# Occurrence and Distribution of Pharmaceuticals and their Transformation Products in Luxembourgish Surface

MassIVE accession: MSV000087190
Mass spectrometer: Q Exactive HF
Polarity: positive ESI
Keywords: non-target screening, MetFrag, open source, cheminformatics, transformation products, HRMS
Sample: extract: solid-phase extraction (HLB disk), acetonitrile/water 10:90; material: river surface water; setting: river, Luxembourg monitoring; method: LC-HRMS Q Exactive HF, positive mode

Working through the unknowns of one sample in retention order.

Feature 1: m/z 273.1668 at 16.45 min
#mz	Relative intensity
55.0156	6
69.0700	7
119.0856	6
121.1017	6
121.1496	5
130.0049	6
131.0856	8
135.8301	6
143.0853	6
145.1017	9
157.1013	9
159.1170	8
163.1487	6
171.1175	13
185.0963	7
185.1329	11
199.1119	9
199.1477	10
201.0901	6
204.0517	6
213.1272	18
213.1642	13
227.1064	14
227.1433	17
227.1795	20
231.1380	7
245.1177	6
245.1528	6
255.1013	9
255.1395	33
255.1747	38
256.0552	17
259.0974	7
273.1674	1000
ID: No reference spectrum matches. No formula scored well. Fragments with one fitting formula: 171.1175 C13H15+, 163.1487 C12H19+, 159.1170 C12H15+, 157.1013 C12H13+, 145.1017 C11H13+, 143.0853 C11H11+, 131.0856 C10H11+, 121.1017 C9H13+, 119.0856 C9H11+, 69.0700 C5H9+.

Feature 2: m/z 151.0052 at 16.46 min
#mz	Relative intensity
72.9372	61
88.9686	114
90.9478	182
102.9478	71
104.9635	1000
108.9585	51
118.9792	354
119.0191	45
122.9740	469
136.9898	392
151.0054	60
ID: Reads as inorganic or metal-containing ion. Confidence 0.80.

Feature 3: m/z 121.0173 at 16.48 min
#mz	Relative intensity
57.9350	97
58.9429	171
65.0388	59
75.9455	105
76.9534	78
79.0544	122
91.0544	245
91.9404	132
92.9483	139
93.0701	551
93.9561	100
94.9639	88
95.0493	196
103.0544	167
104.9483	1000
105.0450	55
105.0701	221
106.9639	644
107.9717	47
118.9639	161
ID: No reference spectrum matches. No formula scored well.

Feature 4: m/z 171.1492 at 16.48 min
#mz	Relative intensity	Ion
72.0445	256	C3H6NO+ (C6H13N lost)
83.0856	52	C6H11+ (C3H8N2O lost)
89.0711	518	C3H9N2O+ (C6H10 lost)
114.9710	22
143.0025	33
143.0859	44
156.0937	29
157.0181	338
171.1494	1000	C9H19N2O+ (precursor)
ID: [M+H]+ of C9H18N2O; best candidate, uncertain: 3-Cyclohexyl-1,1-dimethylurea, CN(C)C(=O)NC1CCCCC1. Confidence 0.52.
Possible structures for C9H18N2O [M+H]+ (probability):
  3-Cyclohexyl-1,1-dimethylurea, CN(C)C(=O)NC1CCCCC1 52%
  other 48%

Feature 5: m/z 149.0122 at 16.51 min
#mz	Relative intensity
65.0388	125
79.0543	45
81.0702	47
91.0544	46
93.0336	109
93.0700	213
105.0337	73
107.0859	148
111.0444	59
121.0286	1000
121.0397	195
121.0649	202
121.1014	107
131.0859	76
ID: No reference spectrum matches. No formula scored well.

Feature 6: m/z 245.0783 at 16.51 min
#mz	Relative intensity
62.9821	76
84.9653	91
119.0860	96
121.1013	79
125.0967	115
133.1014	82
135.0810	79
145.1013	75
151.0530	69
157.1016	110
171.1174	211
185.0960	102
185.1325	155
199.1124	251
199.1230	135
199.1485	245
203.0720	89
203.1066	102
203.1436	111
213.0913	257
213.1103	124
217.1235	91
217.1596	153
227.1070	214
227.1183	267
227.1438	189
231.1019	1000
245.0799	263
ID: Composition C12H14NaO4+; not identified further. Another ion of the same compound would help confirm this.

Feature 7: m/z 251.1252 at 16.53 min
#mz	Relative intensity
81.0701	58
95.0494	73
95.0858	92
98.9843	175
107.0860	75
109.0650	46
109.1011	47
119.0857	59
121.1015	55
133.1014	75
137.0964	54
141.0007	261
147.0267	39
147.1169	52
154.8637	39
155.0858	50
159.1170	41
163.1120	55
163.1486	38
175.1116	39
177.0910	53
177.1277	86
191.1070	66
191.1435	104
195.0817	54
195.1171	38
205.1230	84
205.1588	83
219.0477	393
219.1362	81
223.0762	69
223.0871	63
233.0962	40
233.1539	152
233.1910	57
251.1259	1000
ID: Composition C12H20NaO4+; not identified further. Another ion of the same compound would help confirm this.

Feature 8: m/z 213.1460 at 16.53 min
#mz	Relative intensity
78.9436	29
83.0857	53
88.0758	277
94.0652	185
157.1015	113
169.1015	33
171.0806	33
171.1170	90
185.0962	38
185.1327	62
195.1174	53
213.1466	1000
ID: Tentative composition C10H22NaO3+. Another ion of the same compound would help confirm this.

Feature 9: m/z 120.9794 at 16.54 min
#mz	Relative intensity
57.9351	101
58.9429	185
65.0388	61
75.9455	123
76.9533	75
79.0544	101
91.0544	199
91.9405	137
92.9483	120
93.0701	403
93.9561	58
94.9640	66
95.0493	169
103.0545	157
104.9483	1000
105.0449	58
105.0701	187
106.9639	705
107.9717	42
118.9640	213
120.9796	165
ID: Probably not a sample metabolite as such: nickel adduct ion, NiC2H7O2+. Confidence 0.88.

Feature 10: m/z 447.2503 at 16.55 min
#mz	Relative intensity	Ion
84.0809	1000	C5H10N+
168.1386	901	C10H18NO+
196.1335	184	C11H18NO2+
207.0920	204	C14H11N2+
235.0980	614	C14H11N4+
ID: Likely CCCCC(=O)NC1(C(=O)NCc2ccc(-c3ccccc3-c3nn[nH]n3)cc2)CCCC1 (C25H30N6O2, [M+H]+). Class: Benzene and substituted derivatives. Confidence 0.76.
Possible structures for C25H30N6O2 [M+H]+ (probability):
  CCCCC(=O)NC1(C(=O)NCc2ccc(-c3ccccc3-c3nn[nH]n3)cc2)CCCC1 76%
  other 24%

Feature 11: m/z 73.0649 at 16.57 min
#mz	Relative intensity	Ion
55.0545	1000	C4H7+ (H2O lost)
73.0649	525	C4H9O+ (precursor)
ID: Likely formula C4H8O ([M+H]+, ion C4H9O+). Class: Organooxygen compounds. Confidence 0.95.
Possible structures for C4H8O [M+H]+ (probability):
  Butanone, CCC(C)=O 47%
  2-methylpropanal, CC(C)C=O 11%
  other 42%

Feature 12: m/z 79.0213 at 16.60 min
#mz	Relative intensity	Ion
61.0109	210	C2H5S+ (H2O lost)
62.0187	51
63.9979	624
79.0213	1000	C2H7OS+ (precursor)
ID: Best structure, with high confidence: Dimethyl sulfoxide, C[S+](C)[O-] (C2H6OS, [M+H]+). Confidence 0.90.
Possible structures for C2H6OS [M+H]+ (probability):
  Dimethyl sulfoxide, C[S+](C)[O-] 90%
  other 10%

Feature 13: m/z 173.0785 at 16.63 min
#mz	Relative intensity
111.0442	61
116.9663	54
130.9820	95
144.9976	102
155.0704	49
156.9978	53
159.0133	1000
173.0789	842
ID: Tentative composition C6H14NaO4+. Another ion of the same compound would help confirm this. Much of the strong signal is not assigned to this ion.

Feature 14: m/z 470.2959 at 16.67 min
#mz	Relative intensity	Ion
59.0494	579	C3H7O+
103.0755	168	C5H11O2+
117.0911	53	C6H13O2+
131.0705	1000	C6H11O3+
442.2298	41
ID: Likely formula C21H40O10 ([M+NH4]+, ion C21H44NO10+). Confidence 0.82.

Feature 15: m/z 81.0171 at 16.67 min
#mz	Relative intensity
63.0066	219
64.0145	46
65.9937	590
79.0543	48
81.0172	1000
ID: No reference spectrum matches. No formula scored well. Losses from the precursor: H2O to 63.0066.

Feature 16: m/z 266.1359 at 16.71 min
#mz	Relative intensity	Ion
106.0629	85	C5H9NNa+
133.1009	39	C10H13+
141.0523	51	C5H10NaO3+
148.0735	120	C7H11NNaO+
166.0842	308	C7H13NNaO2+
171.2057	36
266.1364	1000	C12H21NNaO4+ (precursor)
ID: [M+Na]+ of C12H21NO4; a weak lead is Icaridin acid, CCC(C)OC(=O)N1CCCCC1CC(=O)O or something close to it. Confidence 0.57.
